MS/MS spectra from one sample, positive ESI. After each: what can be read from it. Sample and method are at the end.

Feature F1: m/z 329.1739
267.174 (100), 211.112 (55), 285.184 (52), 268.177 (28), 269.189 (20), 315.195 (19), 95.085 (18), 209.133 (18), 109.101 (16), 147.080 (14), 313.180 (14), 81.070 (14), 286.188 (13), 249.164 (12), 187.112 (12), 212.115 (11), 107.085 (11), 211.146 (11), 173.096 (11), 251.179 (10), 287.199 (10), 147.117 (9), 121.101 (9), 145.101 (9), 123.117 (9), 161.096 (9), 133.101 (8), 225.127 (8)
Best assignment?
Tentative composition C20H25O4+. Retention 198 s.
Assigned peaks: 285.184 C19H25O2+; 267.174 C19H23O+; 251.179 C19H23+; 249.164 C19H21+; 225.127 C16H17O+; 211.112 C15H15O+; 209.133 C16H17+; 187.112 C13H15O+; 173.096 C12H13O+; 161.096 C11H13O+; 147.117 C11H15+; 147.080 C10H11O+; 145.101 C11H13+; 133.101 C10H13+; 123.117 C9H15+; 121.101 C9H13+; 109.101 C8H13+; 107.085 C8H11+; 95.085 C7H11+; 81.070 C6H9+

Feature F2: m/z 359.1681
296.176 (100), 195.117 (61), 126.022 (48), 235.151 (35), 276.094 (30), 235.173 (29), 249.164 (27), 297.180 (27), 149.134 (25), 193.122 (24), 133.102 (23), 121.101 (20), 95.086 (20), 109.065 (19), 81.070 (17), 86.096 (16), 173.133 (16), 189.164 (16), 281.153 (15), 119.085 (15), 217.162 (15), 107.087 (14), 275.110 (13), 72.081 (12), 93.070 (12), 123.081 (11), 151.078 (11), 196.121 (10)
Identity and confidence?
By mass alone: 173.133 C13H17+, 133.102 C10H13+, 121.101 C9H13+, 119.085 C9H11+, 107.087 C8H11+, 95.086 C7H11+, 93.070 C7H9+, 86.096 C5H12N+, 81.070 C6H9+, 72.081 C4H10N+. Formula: undetermined. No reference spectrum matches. Retention 197 s.

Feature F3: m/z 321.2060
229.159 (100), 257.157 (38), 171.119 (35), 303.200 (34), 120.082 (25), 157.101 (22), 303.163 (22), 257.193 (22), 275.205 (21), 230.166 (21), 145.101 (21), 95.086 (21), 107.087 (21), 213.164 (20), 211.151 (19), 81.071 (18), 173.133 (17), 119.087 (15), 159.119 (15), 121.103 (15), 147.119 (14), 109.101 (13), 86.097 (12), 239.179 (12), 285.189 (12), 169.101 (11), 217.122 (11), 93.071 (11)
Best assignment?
By mass alone: 173.133 C13H17+, 157.101 C12H13+, 145.101 C11H13+, 109.101 C8H13+, 107.087 C8H11+, 95.086 C7H11+, 93.071 C7H9+, 86.097 C5H12N+, 81.071 C6H9+. Formula: undetermined. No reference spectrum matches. Retention 197 s.

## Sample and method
Sample origin: Mus musculus
MS platform: Q-Exactive
Preparation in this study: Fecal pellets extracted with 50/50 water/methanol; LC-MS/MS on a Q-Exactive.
Sample metadata: genotype: LDLR knockout; dose: 8 weeks; material: feces; cage: 2; extract: 50/50 water/methanol; medium: high-fat diet; time: collection 15; setting: In chamber; treatment: intermittent hypoxia (IHH); latitude and longitude as deposited: 32.84 N, 117.26 W
Project: Mouse Fecal Metabolites
Tags: Mouse, Fecal, Feces
Repository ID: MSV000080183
